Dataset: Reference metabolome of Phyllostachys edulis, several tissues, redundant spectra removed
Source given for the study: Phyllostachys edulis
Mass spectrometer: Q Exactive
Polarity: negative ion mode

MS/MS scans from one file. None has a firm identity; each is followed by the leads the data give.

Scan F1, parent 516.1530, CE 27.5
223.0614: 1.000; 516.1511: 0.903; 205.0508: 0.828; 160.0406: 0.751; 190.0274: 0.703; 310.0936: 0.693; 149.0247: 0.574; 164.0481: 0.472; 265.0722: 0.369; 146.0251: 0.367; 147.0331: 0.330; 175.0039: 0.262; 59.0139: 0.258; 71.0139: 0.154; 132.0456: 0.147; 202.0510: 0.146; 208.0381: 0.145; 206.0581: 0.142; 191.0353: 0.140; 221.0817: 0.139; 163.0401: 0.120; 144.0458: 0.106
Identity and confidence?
Candidate ion formulas, none certain: C25H26NO11- (97% of fragment height). Small ions: 71.0139 C3H3O2-, 59.0139 C2H3O2-.

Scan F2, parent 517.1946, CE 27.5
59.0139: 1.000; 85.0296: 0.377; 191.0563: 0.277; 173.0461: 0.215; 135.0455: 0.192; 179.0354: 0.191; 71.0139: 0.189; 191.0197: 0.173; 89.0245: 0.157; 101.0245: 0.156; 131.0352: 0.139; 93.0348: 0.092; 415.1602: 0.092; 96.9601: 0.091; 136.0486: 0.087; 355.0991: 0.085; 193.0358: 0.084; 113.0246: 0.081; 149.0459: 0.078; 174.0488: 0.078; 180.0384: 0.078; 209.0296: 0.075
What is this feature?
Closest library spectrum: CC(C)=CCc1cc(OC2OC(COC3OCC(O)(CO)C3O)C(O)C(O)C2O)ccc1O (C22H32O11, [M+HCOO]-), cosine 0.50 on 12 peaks; too weak to name it. Candidate ion formulas, none certain: C24H29N4O9- (86% of fragment height). Small ions: 173.0461 C7H9O5-, 149.0459 C5H9O5-, 131.0352 C5H7O4-, 113.0246 C5H5O3-, 101.0245 C4H5O3-, 93.0348 C6H5O-, 89.0245 C3H5O3-, 85.0296 C4H5O2-, 71.0139 C3H3O2-, 59.0139 C2H3O2-. Commonly read as 89.0245 (lactate), though other structures fit.

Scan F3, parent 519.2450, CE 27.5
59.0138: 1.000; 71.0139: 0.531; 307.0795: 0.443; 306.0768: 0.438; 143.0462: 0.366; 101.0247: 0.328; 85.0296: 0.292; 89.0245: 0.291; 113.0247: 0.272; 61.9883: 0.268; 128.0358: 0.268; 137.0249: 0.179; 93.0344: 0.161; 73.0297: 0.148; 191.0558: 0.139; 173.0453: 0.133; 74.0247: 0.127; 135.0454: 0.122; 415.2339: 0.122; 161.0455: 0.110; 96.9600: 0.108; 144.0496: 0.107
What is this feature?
Tentative composition C24H39O12-. Estimated probability 0.85.
Peaks: m/z 59.0138 C2H3O2- | m/z 71.0139 C3H3O2- | m/z 73.0297 C3H5O2- | m/z 85.0296 C4H5O2- | m/z 89.0245 C3H5O3- | m/z 93.0344 C6H5O- | m/z 101.0247 C4H5O3- | m/z 113.0247 C5H5O3- | m/z 135.0454 C8H7O2- | m/z 137.0249 C7H5O3- | m/z 161.0455 C6H9O5- | m/z 173.0453 C7H9O5- | m/z 191.0558 C7H11O6- | m/z 415.2339 C21H35O8-

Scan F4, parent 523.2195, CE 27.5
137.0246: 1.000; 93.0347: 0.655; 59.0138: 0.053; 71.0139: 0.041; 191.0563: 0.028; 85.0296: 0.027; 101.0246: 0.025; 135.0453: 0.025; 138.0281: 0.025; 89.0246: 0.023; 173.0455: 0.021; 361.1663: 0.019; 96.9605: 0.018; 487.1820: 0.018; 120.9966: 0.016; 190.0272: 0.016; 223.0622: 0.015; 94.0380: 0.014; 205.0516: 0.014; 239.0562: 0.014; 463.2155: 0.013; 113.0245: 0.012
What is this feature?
Tentative composition C26H35O11-. Estimated probability 0.61.
Peaks: m/z 59.0138 C2H3O2- | m/z 71.0139 C3H3O2- | m/z 93.0347 C6H5O- | m/z 137.0246 C7H5O3-

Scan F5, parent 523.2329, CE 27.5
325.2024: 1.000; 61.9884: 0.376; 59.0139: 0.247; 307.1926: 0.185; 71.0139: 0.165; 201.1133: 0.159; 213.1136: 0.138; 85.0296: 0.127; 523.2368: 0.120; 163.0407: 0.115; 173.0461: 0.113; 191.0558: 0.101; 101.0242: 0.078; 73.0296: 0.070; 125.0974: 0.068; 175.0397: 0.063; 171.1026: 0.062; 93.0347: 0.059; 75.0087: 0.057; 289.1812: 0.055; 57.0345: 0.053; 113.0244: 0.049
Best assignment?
Candidate ion formulas, none certain: C22H39N2O10S- (92% of fragment height). Small ions: 173.0461 C7H9O5-, 171.1026 C9H15O3-, 125.0974 C8H13O-, 101.0242 C4H5O3-, 93.0347 C6H5O-, 85.0296 C4H5O2-, 75.0087 C2H3O3-, 73.0296 C3H5O2-, 71.0139 C3H3O2-, 59.0139 C2H3O2-, 57.0345 C3H5O-.

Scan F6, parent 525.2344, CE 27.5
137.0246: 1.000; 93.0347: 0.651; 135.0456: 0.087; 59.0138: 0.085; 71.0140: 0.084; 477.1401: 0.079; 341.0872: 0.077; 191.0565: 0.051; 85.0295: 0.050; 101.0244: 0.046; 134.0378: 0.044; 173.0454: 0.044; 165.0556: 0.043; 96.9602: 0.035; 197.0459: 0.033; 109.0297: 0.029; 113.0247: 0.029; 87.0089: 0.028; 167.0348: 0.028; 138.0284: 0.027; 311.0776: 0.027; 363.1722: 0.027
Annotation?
Tentative composition C26H37O11-. Estimated probability 0.84.
Peaks: m/z 59.0138 C2H3O2- | m/z 71.0140 C3H3O2- | m/z 85.0295 C4H5O2- | m/z 93.0347 C6H5O- | m/z 101.0244 C4H5O3- | m/z 135.0456 C8H7O2- | m/z 137.0246 C7H5O3- | m/z 165.0556 C9H9O3- | m/z 173.0454 C7H9O5- | m/z 191.0565 C7H11O6-

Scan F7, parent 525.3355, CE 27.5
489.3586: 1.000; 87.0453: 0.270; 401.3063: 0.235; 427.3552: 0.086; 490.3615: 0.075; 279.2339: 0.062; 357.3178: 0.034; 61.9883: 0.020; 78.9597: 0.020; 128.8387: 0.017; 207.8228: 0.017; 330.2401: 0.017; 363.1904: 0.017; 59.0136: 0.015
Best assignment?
Tentative composition C30H50ClO5-. Estimated probability 0.80.
Peaks: m/z 87.0453 C4H7O2- | m/z 279.2339 C18H31O2- | m/z 401.3063 C26H41O3- | m/z 489.3586 C30H49O5- (HCl lost)

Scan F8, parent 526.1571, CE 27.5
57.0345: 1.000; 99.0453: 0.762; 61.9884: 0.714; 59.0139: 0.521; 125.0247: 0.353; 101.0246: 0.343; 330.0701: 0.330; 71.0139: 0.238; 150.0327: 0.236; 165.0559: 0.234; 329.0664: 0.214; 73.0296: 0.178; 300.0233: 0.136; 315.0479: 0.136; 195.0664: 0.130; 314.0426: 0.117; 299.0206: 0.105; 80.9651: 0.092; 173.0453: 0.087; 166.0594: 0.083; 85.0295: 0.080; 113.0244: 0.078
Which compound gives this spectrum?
Tentative composition C23H28NO13-. Estimated probability 0.78.
Peaks: m/z 57.0345 C3H5O- | m/z 59.0139 C2H3O2- | m/z 71.0139 C3H3O2- | m/z 73.0296 C3H5O2- | m/z 85.0295 C4H5O2- | m/z 99.0453 C5H7O2- | m/z 101.0246 C4H5O3- | m/z 113.0244 C5H5O3- | m/z 125.0247 C6H5O3- | m/z 150.0327 C8H6O3-• | m/z 165.0559 C9H9O3- | m/z 173.0453 C7H9O5- | m/z 195.0664 C10H11O4- | m/z 329.0664 C17H13O7-

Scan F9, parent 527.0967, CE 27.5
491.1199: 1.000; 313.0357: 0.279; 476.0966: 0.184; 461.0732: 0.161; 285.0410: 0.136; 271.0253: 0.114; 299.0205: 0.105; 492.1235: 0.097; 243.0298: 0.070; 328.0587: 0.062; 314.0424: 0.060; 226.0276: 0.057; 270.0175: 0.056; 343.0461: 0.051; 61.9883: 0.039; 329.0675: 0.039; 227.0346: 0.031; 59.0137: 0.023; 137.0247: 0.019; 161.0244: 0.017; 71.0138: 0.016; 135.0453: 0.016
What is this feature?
[M+Cl]- of C23H24O12; probably 7-Glu tricin (NMR), COc1cc(-c2cc(=O)c3c(O)cc(OC4OC(CO)C(O)C(O)C4O)cc3o2)cc(OC)c1O or a near isomer. Estimated probability 0.76.
Peaks: m/z 243.0298 C13H7O5- | m/z 285.0410 C15H9O6- | m/z 313.0357 C16H9O7- | m/z 343.0461 C17H11O8- | m/z 491.1199 C23H23O12- (HCl lost)
Ranked candidates for C23H24O12 [M+Cl]-: 7-Glu tricin (NMR), COc1cc(-c2cc(=O)c3c(O)cc(OC4OC(CO)C(O)C(O)C4O)cc3o2)cc(OC)c1O 29% | COc1c(OC2OC(CO)C(O)C(O)C2O)cc2c(c1O)C(=O)c1c(cc(C)c(O)c1OC)C2=O 5% | none of these 66%

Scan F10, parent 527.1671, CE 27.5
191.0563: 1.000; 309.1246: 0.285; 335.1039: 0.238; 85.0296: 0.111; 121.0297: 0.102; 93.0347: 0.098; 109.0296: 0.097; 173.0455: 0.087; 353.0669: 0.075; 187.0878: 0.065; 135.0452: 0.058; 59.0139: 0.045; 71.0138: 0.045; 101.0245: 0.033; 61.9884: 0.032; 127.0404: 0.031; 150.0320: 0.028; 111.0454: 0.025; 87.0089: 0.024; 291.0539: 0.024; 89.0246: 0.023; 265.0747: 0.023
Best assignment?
Candidate ion formulas, none certain: C26H27N2O10- (97% of fragment height). The first would be C26H28N2O10 as [M-H]-. If C26H27N2O10-: peaks explained: 353.0669 C19H13O7-, 335.1039 C19H15N2O4-, 309.1246 C18H17N2O3-, 191.0563 C7H11O6-, 187.0878 C11H11N2O-, 173.0455 C7H9O5-, 135.0452 C8H7O2-, 121.0297 C7H5O2-, 109.0296 C6H5O2-, 93.0347 C6H5O-, 85.0296 C4H5O2-, 71.0138 C3H3O2-, 59.0139 C2H3O2-.

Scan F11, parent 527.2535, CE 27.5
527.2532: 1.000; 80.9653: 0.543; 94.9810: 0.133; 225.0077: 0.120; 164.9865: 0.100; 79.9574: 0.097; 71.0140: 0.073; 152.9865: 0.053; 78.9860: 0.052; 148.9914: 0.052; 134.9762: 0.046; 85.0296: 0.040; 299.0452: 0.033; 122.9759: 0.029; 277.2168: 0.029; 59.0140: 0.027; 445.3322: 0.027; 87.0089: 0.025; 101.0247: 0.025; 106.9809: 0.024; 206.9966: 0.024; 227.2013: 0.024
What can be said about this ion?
A weak lead: SQMG 14:0, C23H44O11S, [M-H]-. Estimated probability 0.52.
Peaks: m/z 59.0140 C2H3O2- | m/z 71.0140 C3H3O2- | m/z 78.9860 CH3O2S- | m/z 80.9653 HO3S- | m/z 85.0296 C4H5O2- | m/z 87.0089 C3H3O3- | m/z 94.9810 CH3O3S- | m/z 101.0247 C4H5O3- | m/z 106.9809 C2H3O3S- | m/z 122.9759 C2H3O4S- | m/z 134.9762 C3H3O4S- | m/z 148.9914 C4H5O4S- | m/z 152.9865 C3H5O5S- | m/z 164.9865 C4H5O5S- | m/z 206.9966 C6H7O6S- | m/z 225.0077 C6H9O7S- | m/z 227.2013 C14H27O2- | m/z 299.0452 C9H15O9S- | m/z 527.2532 C23H43O11S- precursor

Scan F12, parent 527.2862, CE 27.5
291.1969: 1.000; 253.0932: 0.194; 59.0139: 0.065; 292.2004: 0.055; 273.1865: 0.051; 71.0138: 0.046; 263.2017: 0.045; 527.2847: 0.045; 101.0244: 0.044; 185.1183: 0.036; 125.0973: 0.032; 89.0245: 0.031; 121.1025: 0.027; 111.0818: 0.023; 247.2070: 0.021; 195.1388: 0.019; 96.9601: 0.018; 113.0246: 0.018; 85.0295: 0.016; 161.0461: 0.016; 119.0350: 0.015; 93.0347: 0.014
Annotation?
Ion C27H43O10-, likely [M-H]- of C27H44O10; structure open. Estimated probability 0.86.
Peaks: m/z 59.0139 C2H3O2- | m/z 71.0138 C3H3O2- | m/z 101.0244 C4H5O3- | m/z 253.0932 C9H17O8- | m/z 263.2017 C17H27O2- | m/z 273.1865 C18H25O2- | m/z 291.1969 C18H27O3- | m/z 527.2847 C27H43O10- precursor

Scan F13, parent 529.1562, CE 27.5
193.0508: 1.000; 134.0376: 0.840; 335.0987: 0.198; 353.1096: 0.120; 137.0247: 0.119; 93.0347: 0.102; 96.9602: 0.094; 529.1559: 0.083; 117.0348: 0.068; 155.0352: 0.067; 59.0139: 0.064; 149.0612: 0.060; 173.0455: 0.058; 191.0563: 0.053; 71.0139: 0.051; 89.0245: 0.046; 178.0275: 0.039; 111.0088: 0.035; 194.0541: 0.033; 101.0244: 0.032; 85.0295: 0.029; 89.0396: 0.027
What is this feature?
Tentatively COc1cc(C=CC(=O)OC2CC(O)(C(=O)O)CC(O)C2O)ccc1OC1OC(CO)C(O)C(O)C1O or a related isomer (C23H30O14, [M-H]-). Estimated probability 0.52.
Peaks: m/z 59.0139 C2H3O2- | m/z 71.0139 C3H3O2- | m/z 89.0245 C3H5O3- | m/z 93.0347 C6H5O- | m/z 117.0348 C8H5O- | m/z 134.0376 C8H6O2-• | m/z 137.0247 C7H5O3- | m/z 149.0612 C9H9O2- | m/z 155.0352 C7H7O4- | m/z 173.0455 C7H9O5- | m/z 191.0563 C7H11O6- | m/z 193.0508 C10H9O4- | m/z 335.0987 C13H19O10- | m/z 353.1096 C13H21O11- | m/z 529.1559 C23H29O14- precursor
Ranked candidates for C23H30O14 [M-H]-: COc1cc(C=CC(=O)OC2CC(O)(C(=O)O)CC(O)C2O)ccc1OC1OC(CO)C(O)C(O)C1O 18% | COc1cc(C=CC(=O)OC2C(O)CC(O)(C(=O)O)CC2O)ccc1OC1OC(CO)C(O)C(O)C1O (in silico) 3% | none of these 79%

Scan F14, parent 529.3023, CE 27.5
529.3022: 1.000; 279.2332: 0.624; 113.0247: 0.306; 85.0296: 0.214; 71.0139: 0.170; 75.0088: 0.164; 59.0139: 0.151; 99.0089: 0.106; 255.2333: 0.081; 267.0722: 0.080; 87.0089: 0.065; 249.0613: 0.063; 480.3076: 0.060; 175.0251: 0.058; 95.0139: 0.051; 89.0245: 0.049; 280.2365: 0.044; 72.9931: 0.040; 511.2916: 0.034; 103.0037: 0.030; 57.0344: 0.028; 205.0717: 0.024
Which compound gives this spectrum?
Tentatively CCCCCC=CCC=CCCCCCCCC(=O)OCC(O)COC1OC(C(=O)O)C(O)C(O)C1O or a related isomer (C27H46O10, [M-H]-). Estimated probability 0.51.
Peaks: m/z 57.0344 C3H5O- | m/z 59.0139 C2H3O2- | m/z 71.0139 C3H3O2- | m/z 72.9931 C2HO3- | m/z 75.0088 C2H3O3- | m/z 85.0296 C4H5O2- | m/z 87.0089 C3H3O3- | m/z 89.0245 C3H5O3- | m/z 95.0139 C5H3O2- | m/z 99.0089 C4H3O3- | m/z 103.0037 C3H3O4- | m/z 113.0247 C5H5O3- | m/z 175.0251 C6H7O6- | m/z 249.0613 C9H13O8- | m/z 255.2333 C16H31O2- | m/z 267.0722 C9H15O9- | m/z 279.2332 C18H31O2- | m/z 511.2916 C27H43O9- (H2O lost) | m/z 529.3022 C27H45O10- precursor
Ranked candidates for C27H46O10 [M-H]-: CCCCCC=CCC=CCCCCCCCC(=O)OCC(O)COC1OC(C(=O)O)C(O)C(O)C1O 37% | none of these 63%

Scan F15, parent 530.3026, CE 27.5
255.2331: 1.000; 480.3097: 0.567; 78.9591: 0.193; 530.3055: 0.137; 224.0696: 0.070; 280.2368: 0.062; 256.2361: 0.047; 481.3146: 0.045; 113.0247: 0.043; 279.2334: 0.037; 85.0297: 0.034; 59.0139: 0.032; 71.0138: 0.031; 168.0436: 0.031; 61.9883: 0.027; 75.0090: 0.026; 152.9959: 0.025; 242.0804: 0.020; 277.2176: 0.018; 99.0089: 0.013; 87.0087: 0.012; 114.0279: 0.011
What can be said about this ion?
Likely the lipid LPC 16:0 (C24H50NO7P, [M+Cl]-). Estimated probability 0.84.
Peaks: m/z 113.0247 C5H5O3- | m/z 255.2331 C16H31O2- | m/z 530.3055 C24H50ClNO7P- precursor

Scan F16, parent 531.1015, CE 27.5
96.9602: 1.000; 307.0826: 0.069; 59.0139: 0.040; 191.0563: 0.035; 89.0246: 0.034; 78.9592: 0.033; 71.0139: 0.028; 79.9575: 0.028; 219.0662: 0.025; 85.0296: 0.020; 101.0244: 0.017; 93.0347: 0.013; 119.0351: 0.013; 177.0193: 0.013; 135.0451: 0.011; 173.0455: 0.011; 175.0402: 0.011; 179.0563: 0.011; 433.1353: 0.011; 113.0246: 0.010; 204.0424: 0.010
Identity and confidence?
Likely inorganic or metal-containing ion. Estimated probability 0.80.

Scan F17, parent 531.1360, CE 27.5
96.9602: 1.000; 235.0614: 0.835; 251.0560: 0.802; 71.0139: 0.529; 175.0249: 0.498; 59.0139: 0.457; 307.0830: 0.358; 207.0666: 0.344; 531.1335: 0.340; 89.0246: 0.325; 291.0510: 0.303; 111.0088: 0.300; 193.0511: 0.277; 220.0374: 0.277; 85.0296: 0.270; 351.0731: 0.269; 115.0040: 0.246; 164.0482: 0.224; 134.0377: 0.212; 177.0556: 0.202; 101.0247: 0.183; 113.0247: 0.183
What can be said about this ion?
Ion C22H27O15-, likely [M-H]- of C22H28O15; structure open. Estimated probability 1.00.
Peaks: m/z 59.0139 C2H3O2- | m/z 71.0139 C3H3O2- | m/z 85.0296 C4H5O2- | m/z 89.0246 C3H5O3- | m/z 101.0247 C4H5O3- | m/z 111.0088 C5H3O3- | m/z 113.0247 C5H5O3- | m/z 115.0040 C4H3O4- | m/z 134.0377 C8H6O2-• | m/z 164.0482 C9H8O3-• | m/z 175.0249 C6H7O6- | m/z 177.0556 C10H9O3- | m/z 193.0511 C10H9O4- | m/z 207.0666 C11H11O4- | m/z 220.0374 C11H8O5-• | m/z 235.0614 C12H11O5- | m/z 251.0560 C12H11O6- | m/z 291.0510 C14H11O7- | m/z 307.0830 C15H15O7- | m/z 351.0731 C16H15O9- | m/z 531.1335 C22H27O15- precursor

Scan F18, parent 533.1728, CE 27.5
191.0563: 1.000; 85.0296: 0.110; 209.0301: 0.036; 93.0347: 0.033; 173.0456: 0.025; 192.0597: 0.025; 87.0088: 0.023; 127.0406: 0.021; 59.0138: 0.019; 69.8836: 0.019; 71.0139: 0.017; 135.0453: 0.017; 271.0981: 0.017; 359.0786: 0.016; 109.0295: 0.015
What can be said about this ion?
Tentative composition C19H33O17-. Estimated probability 0.82.
Peaks: m/z 85.0296 C4H5O2- | m/z 191.0563 C7H11O6-

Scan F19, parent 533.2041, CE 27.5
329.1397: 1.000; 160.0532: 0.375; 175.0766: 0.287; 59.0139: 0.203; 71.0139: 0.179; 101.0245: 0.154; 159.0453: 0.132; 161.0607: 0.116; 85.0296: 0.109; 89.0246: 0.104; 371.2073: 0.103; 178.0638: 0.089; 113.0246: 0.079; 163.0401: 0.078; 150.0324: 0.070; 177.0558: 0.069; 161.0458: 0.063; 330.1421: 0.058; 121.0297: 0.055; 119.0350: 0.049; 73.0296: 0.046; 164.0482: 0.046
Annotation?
Candidate ion formulas, none certain: C27H33O11- (97% of fragment height). The first would be C27H34O11 as [M-H]-. If C27H33O11-: assigned ions: 329.1397 C19H21O5-, 177.0558 C10H9O3-, 175.0766 C11H11O2-, 163.0401 C9H7O3-, 161.0607 C10H9O2-, 161.0458 C6H9O5-, 159.0453 C10H7O2-, 121.0297 C7H5O2-, 119.0350 C4H7O4-, 113.0246 C5H5O3-, 101.0245 C4H5O3-, 89.0246 C3H5O3-, 85.0296 C4H5O2-, 73.0296 C3H5O2-, 71.0139 C3H3O2-, 59.0139 C2H3O2-.

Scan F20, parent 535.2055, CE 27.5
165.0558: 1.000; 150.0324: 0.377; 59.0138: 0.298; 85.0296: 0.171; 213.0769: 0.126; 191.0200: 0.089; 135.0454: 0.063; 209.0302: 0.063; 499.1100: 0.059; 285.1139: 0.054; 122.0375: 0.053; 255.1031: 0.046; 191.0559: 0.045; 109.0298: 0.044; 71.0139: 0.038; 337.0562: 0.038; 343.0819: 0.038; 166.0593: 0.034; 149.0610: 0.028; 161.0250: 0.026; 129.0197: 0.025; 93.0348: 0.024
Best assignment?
Small ions: 85.0296 C4H5O2-, 59.0138 C2H3O2-.

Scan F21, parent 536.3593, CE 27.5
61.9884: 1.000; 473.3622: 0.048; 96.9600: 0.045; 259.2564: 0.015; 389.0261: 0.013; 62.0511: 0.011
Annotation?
Tentative composition C30H50NO7-. Estimated probability 0.89.

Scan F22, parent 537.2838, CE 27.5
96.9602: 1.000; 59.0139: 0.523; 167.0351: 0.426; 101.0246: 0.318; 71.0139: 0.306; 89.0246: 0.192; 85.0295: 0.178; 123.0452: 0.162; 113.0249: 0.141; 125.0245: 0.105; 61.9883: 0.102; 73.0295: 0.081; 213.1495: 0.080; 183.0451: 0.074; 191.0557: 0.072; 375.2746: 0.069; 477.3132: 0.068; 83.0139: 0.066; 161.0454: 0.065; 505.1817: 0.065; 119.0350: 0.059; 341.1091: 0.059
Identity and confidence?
Small ions: 125.0245 C6H5O3-, 123.0452 C7H7O2-, 119.0350 C4H7O4-, 113.0249 C5H5O3-, 101.0246 C4H5O3-, 89.0246 C3H5O3-, 85.0295 C4H5O2-, 83.0139 C4H3O2-, 73.0295 C3H5O2-, 71.0139 C3H3O2-, 59.0139 C2H3O2-. Commonly read as 89.0246 (lactate), though other structures fit.
